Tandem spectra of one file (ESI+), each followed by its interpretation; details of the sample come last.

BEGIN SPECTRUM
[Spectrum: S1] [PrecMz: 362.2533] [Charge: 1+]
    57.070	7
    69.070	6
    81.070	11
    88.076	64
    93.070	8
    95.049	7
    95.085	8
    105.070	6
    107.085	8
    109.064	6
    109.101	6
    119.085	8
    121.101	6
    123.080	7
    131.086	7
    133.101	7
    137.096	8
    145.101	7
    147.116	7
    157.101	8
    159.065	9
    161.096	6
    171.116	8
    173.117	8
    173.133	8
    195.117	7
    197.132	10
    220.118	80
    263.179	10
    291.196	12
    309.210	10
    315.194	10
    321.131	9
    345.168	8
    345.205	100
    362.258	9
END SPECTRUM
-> Best ion formula, uncertain: C18H36NO6+. Eluted at 3.7 min.
Peak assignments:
- 57.070 C4H9+
- 69.070 C5H9+
- 81.070 C6H9+
- 93.070 C7H9+
- 95.049 C6H7O+
- 95.085 C7H11+
- 105.070 C8H9+
- 107.085 C8H11+
- 109.064 C7H9O+
- 109.101 C8H13+
- 119.085 C9H11+
- 123.080 C8H11O+
- 131.086 C10H11+
- 133.101 C10H13+
- 137.096 C9H13O+
- 145.101 C11H13+
- 147.116 C11H15+
- 157.101 C12H13+
- 159.065 C7H11O4+
- 161.096 C11H13O+
- 171.116 C13H15+ (loss of C5H21NO6)
- 173.117 C9H17O3+ (loss of C9H19NO3)
- 173.133 C13H17+ (loss of C5H19NO6)
- 195.117 C15H15+ (loss of C3H21NO6)
- 197.132 C15H17+ (loss of C3H19NO6)
- 220.118 C9H18NO5+ (loss of C9H18O)

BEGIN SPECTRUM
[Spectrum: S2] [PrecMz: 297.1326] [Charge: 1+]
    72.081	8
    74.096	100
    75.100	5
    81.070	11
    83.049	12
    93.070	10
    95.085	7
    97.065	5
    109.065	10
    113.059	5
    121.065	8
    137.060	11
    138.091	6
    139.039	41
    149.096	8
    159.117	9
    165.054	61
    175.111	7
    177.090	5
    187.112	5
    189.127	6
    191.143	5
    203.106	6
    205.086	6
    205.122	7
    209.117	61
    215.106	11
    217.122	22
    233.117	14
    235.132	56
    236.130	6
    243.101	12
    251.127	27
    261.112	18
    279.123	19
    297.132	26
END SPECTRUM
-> Ion C15H21O6+, likely [M+H]+ of C15H20O6; structure open. Eluted at 3.7 min.
Peak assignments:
- 81.070 C6H9+
- 83.049 C5H7O+
- 93.070 C7H9+
- 95.085 C7H11+
- 97.065 C6H9O+
- 109.065 C7H9O+ (loss of C8H12O5)
- 113.059 C6H9O2+ (loss of C9H12O4)
- 121.065 C8H9O+ (loss of C7H12O5)
- 137.060 C8H9O2+ (loss of C7H12O4)
- 139.039 C7H7O3+ (loss of C8H14O3)
- 149.096 C10H13O+ (loss of C5H8O5)
- 159.117 C12H15+ (loss of C3H6O6)
- 165.054 C9H9O3+ (loss of C6H12O3)
- 175.111 C12H15O+ (loss of C3H6O5)
- 177.090 C11H13O2+ (loss of C4H8O4)
- 187.112 C13H15O+ (loss of C2H6O5)
- 189.127 C13H17O+ (loss of C2H4O5)
- 191.143 C13H19O+ (loss of C2H2O5)
- 203.106 C13H15O2+ (loss of C2H6O4)
- 205.086 C12H13O3+ (loss of C3H8O3)
- 205.122 C13H17O2+ (loss of C2H4O4)
- 209.117 C12H17O3+ (loss of C3H4O3)
- 215.106 C14H15O2+ (loss of CH6O4)
- 217.122 C14H17O2+ (loss of CH4O4)
- 233.117 C14H17O3+ (loss of CH2O2 + H2O)
- 235.132 C14H19O3+ (loss of CH2O3)
- 243.101 C15H15O3+ (loss of 3 H2O)
- 251.127 C14H19O4+ (loss of CH2O2)
- 261.112 C15H17O4+ (loss of 2 H2O)
- 279.123 C15H19O5+ (loss of H2O)
- 297.132 C15H21O6+ precursor

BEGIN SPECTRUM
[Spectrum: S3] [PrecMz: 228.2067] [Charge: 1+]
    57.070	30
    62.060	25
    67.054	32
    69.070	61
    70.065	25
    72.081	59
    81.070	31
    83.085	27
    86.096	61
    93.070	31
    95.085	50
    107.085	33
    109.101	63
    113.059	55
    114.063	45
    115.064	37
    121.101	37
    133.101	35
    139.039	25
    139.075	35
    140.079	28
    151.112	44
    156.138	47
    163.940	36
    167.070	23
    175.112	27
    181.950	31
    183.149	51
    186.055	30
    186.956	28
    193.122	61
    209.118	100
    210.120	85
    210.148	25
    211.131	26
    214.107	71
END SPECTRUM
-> The ion is C12H26N3O+. This scan alone may not settle the call. Eluted at 3.7 min.

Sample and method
Species: Alternaria
Instrument: Q Exactive
Preparation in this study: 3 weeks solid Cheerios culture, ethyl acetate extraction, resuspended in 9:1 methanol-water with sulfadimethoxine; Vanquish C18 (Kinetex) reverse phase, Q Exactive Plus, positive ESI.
Material: fungal culture extract
Extract: ethyl acetate
Time: 3 weeks
Method: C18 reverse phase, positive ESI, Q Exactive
Project: Chemical and Genetic Fungal Diversity
Tags: LCMS, ALTERNARIA
